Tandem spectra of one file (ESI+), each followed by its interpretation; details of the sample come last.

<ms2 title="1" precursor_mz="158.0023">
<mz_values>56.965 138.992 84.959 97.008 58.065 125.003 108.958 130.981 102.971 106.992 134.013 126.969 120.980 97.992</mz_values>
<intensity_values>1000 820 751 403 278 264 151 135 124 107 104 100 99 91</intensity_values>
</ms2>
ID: Probably not a sample metabolite as such: calcium adduct ion, CaC8H6O+. RT 94 s.

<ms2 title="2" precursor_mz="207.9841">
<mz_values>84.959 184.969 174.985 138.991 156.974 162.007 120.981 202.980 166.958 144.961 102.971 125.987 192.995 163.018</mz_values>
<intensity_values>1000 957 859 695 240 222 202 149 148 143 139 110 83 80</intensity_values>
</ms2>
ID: Reads as inorganic or metal-containing ion. RT 100 s.

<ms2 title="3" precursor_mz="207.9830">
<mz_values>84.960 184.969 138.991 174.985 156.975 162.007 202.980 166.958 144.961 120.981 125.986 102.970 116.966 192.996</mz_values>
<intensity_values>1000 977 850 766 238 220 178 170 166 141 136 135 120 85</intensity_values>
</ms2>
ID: Reads as inorganic or metal-containing ion. RT 107 s.

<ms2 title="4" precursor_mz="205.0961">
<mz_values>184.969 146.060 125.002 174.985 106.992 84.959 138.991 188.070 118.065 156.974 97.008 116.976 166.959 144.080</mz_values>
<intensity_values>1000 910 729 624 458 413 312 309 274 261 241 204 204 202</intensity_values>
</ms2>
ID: The ion is C11H13N2O2+. Some main peaks are unassigned, so the spectrum may be mixed. RT 117 s.

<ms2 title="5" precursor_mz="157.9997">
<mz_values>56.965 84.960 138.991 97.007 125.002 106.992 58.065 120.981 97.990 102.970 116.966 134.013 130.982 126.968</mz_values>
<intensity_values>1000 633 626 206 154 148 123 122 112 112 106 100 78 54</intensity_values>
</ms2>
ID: Probably not a sample metabolite as such: calcium adduct ion, CaC6H7ONa+. RT 161 s.

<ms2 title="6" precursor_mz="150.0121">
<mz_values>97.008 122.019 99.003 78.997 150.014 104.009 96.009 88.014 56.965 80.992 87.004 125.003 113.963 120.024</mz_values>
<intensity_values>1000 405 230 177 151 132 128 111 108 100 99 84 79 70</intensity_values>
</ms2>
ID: Losses from the precursor: CO to 122.019. RT 201 s.

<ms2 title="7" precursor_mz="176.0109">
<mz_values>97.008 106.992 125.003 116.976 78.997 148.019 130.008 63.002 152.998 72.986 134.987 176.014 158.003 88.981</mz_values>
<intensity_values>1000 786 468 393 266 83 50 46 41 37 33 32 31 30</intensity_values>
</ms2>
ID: Ranked ion formulas (unconfirmed): C4H6N3O3S+ (90% of fragment height). Top candidate: [M+H]+ of C4H5N3O3S. If C4H6N3O3S+: main product ions: 148.019 C3H6N3O2S+, 130.008 C3H4N3OS+, 116.976 C2HN2O2S+. RT 233 s.

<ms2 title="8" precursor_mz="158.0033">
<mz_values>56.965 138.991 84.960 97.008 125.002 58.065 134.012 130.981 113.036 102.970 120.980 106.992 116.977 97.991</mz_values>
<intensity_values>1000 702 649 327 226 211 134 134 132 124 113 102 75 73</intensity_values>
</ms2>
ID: Probably not a sample metabolite as such: calcium adduct ion, CaC8H6O+. RT 239 s.

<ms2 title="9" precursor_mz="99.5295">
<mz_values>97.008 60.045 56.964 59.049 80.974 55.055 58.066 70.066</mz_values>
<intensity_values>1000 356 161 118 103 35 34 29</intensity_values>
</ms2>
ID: Unknown. RT 249 s.

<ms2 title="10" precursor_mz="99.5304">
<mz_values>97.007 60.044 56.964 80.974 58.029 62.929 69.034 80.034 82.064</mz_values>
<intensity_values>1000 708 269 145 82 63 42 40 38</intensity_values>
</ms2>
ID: Not annotated. RT 252 s.

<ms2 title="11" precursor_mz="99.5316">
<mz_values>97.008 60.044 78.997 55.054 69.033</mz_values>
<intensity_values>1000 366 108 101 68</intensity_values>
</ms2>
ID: Not annotated. RT 254 s.

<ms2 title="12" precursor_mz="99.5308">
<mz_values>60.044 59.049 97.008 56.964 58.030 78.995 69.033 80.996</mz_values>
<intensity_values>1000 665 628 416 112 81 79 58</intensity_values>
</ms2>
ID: Unknown. RT 277 s.

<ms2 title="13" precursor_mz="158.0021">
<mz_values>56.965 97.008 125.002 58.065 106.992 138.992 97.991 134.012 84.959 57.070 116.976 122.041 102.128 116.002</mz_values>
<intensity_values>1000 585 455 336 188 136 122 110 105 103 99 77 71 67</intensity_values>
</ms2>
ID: Probably not a sample metabolite as such: calcium adduct ion, CaC6H4N3+. RT 298 s.

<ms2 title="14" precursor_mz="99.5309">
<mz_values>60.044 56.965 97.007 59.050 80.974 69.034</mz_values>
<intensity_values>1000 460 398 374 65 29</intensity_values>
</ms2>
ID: Unassigned. RT 306 s.

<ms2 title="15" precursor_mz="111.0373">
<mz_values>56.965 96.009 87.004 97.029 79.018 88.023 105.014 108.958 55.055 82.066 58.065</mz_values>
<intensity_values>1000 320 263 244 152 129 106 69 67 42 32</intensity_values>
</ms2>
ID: Not annotated. RT 310 s.

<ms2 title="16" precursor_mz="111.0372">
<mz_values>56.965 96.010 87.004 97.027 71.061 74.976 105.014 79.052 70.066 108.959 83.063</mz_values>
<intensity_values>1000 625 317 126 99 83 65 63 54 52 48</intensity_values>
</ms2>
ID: No confident match or formula. RT 311 s.

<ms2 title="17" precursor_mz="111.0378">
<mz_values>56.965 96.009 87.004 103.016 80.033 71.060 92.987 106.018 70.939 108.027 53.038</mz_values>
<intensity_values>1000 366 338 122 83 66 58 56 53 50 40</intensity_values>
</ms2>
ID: Unassigned. RT 314 s.

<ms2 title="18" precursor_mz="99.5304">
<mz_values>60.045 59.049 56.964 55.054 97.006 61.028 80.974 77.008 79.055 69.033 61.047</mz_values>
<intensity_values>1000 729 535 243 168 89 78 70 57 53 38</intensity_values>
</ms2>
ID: No confident match or formula. RT 319 s.

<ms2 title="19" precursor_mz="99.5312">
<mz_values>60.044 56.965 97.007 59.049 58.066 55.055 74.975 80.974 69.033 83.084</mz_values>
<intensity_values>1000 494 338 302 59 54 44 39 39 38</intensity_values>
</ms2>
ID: Unassigned. RT 323 s.

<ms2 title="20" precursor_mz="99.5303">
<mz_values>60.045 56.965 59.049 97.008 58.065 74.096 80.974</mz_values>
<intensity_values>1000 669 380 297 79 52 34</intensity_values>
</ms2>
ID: Unassigned. RT 325 s.

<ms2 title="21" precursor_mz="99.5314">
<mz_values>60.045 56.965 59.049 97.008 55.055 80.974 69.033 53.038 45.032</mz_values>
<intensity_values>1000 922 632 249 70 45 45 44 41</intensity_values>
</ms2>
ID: No annotation. RT 336 s.

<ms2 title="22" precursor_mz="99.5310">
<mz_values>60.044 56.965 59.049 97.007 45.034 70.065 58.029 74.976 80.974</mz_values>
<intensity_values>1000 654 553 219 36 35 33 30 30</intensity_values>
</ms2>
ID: No annotation. RT 337 s.

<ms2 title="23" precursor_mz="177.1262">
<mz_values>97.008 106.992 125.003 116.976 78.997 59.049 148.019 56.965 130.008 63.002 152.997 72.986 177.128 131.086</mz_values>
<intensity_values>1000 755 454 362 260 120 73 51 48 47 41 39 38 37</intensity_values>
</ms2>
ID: Ion formula probably C12H17O+. The call may need more than this one scan. Some main peaks are unassigned, so the spectrum may be mixed. RT 350 s.

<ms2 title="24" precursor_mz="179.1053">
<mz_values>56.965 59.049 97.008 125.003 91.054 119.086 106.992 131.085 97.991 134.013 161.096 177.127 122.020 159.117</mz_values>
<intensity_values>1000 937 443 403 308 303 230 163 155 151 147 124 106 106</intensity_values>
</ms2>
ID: C11H15O2+; most likely C11H14O2 as [M+H]+. No structure assigned. Some main peaks are unassigned, so the spectrum may be mixed. RT 357 s.

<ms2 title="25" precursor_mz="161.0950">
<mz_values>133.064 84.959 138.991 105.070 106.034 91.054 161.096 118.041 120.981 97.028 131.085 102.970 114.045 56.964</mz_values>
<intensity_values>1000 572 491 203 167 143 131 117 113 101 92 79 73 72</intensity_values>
<ion>"C9H9O+ (loss of C2H4)" "" "" "C8H9+ (loss of C3H4O)" "" "C7H7+ (loss of C4H6O)" "C11H13O+ (precursor)" "" "" "" "C10H11+ (loss of CH2O)" "" "" ""</ion>
</ms2>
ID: Ion formula probably C11H13O+. A better scan would help confirm this. RT 359 s.

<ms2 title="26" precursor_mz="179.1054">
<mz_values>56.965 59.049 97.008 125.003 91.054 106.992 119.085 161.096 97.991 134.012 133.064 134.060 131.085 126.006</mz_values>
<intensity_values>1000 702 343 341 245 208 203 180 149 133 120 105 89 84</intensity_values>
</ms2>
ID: C11H15O2+; most likely C11H14O2 as [M+H]+. No structure assigned. Some main peaks are unassigned, so the spectrum may be mixed. RT 361 s.

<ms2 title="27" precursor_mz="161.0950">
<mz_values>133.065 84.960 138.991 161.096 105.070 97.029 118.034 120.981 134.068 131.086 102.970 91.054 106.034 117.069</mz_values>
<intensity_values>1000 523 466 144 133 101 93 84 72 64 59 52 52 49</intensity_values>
<ion>"C9H9O+ (loss of C2H4)" "" "" "C11H13O+ (precursor)" "C8H9+ (loss of C3H4O)" "" "" "" "" "C10H11+ (loss of CH2O)" "" "C7H7+ (loss of C4H6O)" "" "C9H9+ (loss of C2H4O)"</ion>
</ms2>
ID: Ion formula probably C11H13O+. RT 364 s.

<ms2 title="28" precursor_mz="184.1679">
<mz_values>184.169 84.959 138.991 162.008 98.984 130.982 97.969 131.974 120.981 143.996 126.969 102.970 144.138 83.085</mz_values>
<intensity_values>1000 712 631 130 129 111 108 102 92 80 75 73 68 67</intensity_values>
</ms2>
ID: Ion formula probably C11H22NO+. Some main peaks are unassigned, so the spectrum may be mixed. RT 400 s.

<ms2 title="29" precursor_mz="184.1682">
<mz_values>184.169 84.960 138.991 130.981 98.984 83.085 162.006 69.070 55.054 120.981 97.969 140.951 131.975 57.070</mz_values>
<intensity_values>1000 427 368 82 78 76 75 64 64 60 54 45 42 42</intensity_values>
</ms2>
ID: Ion formula probably C11H22NO+. RT 403 s.

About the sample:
Species: Taonia atomaria
MS platform: LCMS-qTOF
Study design: Surface metabolites of the brown alga Taonia atomaria were extracted by a brief methanol dip as part of the EMBRC-France EMPREINTES project.
Preparation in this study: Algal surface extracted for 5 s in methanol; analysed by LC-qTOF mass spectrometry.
Sample: material: algal surface extract; extract: methanol, 5 s surface dip
Title: Taonia atomaria EMPREINTES project
